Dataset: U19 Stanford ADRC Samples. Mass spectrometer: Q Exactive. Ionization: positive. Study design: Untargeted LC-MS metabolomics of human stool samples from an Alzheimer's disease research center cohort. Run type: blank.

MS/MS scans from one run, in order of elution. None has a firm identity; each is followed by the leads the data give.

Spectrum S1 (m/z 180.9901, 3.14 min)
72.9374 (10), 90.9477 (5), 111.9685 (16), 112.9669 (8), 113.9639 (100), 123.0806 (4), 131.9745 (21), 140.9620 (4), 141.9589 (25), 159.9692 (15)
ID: Reads as inorganic or metal-containing ion. Estimated probability 0.80.

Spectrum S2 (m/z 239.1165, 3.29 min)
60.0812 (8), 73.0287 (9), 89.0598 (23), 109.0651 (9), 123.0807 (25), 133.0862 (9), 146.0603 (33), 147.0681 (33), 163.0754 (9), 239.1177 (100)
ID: Small ions: 133.0862 C6H13O3+, 123.0807 C8H11O+, 109.0651 C7H9O+, 89.0598 C4H9O2+, 73.0287 C3H5O2+, 60.0812 C3H10N+. Commonly read as 133.0862 (polyethylene glycol unit), 89.0598 (polyethylene glycol unit), though other structures fit.

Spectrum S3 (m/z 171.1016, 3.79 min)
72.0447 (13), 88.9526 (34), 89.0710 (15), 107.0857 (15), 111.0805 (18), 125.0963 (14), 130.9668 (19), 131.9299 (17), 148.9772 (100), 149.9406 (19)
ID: Ion C9H15O3+, likely [M+H]+ of C9H14O3; structure open. Much of the strong signal is not assigned to this ion.

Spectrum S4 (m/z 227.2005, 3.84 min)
81.0701 (19, C6H9+), 90.9767 (100), 95.0857 (18, C7H11+), 97.0649 (19, C6H9O+), 109.0649 (16, C7H9O+), 121.1014 (17, C9H13+), 123.0806 (22, C8H11O+), 163.9650 (17), 209.1541 (42), 227.2007 (21, C14H27O2+ (precursor))
ID: Ion C14H27O2+, likely [M+H]+ of C14H26O2; structure open. Estimated probability 0.77.

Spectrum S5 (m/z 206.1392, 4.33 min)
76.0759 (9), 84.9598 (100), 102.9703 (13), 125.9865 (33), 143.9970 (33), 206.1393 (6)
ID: The ion is C9H20NO4+. Much of the strong signal is not assigned to this ion.

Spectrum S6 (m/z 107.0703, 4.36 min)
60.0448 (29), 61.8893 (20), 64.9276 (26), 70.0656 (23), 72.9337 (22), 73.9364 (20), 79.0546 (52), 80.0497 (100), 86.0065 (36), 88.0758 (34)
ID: Small ions: 70.0656 C4H8N+, 60.0448 C2H6NO+. Commonly read as 70.0656 (proline immonium), though other structures fit.

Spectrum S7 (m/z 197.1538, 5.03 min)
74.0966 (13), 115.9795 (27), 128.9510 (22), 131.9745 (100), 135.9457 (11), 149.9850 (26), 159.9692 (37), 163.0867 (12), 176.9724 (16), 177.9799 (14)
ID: Tentative composition C12H21O2+. Much of the strong signal is not assigned to this ion.

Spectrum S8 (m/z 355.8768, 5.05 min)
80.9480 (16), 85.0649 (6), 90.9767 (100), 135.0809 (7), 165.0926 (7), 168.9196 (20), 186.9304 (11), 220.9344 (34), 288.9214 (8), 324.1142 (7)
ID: Reads as inorganic or metal-containing ion. Estimated probability 0.80.

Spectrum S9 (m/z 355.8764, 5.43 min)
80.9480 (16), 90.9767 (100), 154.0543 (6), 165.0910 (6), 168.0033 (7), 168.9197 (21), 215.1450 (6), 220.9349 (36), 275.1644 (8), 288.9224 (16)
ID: Reads as inorganic or metal-containing ion. Estimated probability 0.80.

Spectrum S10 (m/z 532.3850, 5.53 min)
57.0705 (38, C4H9+ (piece *C(C)(C)C)), 89.0598 (100), 121.0652 (27, C8H9O+), 133.0862 (45), 147.0807 (18, C10H11O+), 165.0914 (26, C10H13O2+), 177.1122 (15), 233.1906 (12, C16H25O+ (piece *CCOc1ccc(C(C)(C)CC(C)(C)C)cc1)), 277.2166 (23, C18H29O2+ (piece *CCOCCOc1ccc(C(C)(C)CC(C)(C)C)cc1)), 403.2333 (12, C20H35O8+ (piece *c1ccc(OCCOCCOCCOCCOCCOCCOCCO)cc1))
ID: Likely CC(C)(C)CC(C)(C)c1ccc(OCCOCCOCCOCCOCCOCCOCCO)cc1 (C28H50O8, [M+NH4]+). Estimated probability 0.76.
Possible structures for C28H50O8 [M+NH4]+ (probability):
- CC(C)(C)CC(C)(C)c1ccc(OCCOCCOCCOCCOCCOCCOCCO)cc1: 76%
- not listed: 24%

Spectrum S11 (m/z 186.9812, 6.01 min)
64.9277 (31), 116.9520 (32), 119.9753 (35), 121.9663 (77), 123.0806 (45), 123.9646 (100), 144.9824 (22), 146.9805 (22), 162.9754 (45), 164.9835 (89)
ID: Reads as inorganic or metal-containing ion. Estimated probability 0.65.

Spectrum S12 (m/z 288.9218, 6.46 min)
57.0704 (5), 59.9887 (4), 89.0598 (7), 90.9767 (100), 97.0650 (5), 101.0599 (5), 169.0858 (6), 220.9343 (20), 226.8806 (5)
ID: Small ions: 57.0704 C4H9+.

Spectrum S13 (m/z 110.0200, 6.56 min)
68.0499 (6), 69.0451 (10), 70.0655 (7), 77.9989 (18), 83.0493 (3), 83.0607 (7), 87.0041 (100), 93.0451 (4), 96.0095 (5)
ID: No confident match or formula.

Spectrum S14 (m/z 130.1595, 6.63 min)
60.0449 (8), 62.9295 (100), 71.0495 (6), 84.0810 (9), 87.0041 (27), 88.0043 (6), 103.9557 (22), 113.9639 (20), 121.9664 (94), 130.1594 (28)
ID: Tentative composition C8H20N+. Much of the strong signal is not assigned to this ion.

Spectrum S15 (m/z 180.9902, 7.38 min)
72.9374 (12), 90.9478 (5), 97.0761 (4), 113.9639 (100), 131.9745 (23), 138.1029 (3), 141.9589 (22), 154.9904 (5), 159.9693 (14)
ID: Reads as inorganic or metal-containing ion. Estimated probability 0.80.

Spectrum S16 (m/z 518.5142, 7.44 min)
89.0598 (82), 107.9289 (5), 133.0861 (11), 151.0967 (100, C6H15O4+), 152.1002 (8), 159.0653 (8), 180.0559 (5), 244.0819 (4), 265.2528 (5, C18H33O+), 408.2015 (5)
ID: Tentative composition C31H68NO4+. Estimated probability 0.72.
Possible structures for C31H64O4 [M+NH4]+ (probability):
- 2-[2-(2-pentacosoxyethoxy)ethoxy]ethanol, CCCCCCCCCCCCCCCCCCCCCCCCCOCCOCCOCCO: 39%
- 1-[2-[2-(2-dodecoxyethoxy)ethoxy]ethoxy]tridecane, CCCCCCCCCCCCCOCCOCCOCCOCCCCCCCCCCCC: 19%
- not listed: 42%

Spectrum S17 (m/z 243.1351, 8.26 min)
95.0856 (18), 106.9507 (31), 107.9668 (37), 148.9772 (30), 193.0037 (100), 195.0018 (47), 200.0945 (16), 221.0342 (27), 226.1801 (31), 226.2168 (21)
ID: Small ions: 95.0856 C7H11+.

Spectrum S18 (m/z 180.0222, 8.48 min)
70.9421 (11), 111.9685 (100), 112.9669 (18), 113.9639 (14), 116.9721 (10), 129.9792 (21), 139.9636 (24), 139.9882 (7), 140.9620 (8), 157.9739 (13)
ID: Reads as inorganic or metal-containing ion. Estimated probability 0.80.

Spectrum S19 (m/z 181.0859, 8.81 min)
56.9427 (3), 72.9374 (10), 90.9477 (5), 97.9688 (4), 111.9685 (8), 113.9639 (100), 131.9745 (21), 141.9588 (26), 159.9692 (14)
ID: Tentative composition C10H13O3+. Much of the strong signal is not assigned to this ion.

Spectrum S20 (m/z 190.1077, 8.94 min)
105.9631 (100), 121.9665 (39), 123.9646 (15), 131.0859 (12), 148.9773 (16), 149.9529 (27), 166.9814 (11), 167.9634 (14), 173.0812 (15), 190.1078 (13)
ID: Tentative composition C8H16NO4+. Much of the strong signal is not assigned to this ion.

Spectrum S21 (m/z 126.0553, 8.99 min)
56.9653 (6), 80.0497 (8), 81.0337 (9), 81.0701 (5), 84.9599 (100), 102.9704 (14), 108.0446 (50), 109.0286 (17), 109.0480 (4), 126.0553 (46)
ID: Ion C6H8NO2+, likely [M+H]+ of C6H7NO2; structure open. Much of the strong signal is not assigned to this ion.

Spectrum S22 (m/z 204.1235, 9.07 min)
109.0649 (31, C7H9O+ (C2H9NO3 lost)), 123.0807 (82, C8H11O+ (CH7NO3 lost)), 128.9510 (64), 135.9458 (27), 141.0915 (30, C8H13O2+ (CH5NO2 lost)), 151.0755 (33, C9H11O2+ (2 H2O + NH3 lost)), 163.9403 (100), 169.0862 (42, C9H13O3+ (H2O + NH3 lost)), 176.9722 (37), 187.0969 (53, C9H15O4+ (NH3 lost))
ID: Ion C9H18NO4+, likely [M+NH4]+ of C9H14O4; structure open. Estimated probability 0.97.

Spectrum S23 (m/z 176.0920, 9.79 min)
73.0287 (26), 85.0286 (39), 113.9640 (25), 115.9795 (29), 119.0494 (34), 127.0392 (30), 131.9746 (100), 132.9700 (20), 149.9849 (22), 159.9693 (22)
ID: Mass differences fit C3H9NO2 to 85.0286. Small ions: 85.0286 C4H5O2+, 73.0287 C3H5O2+.
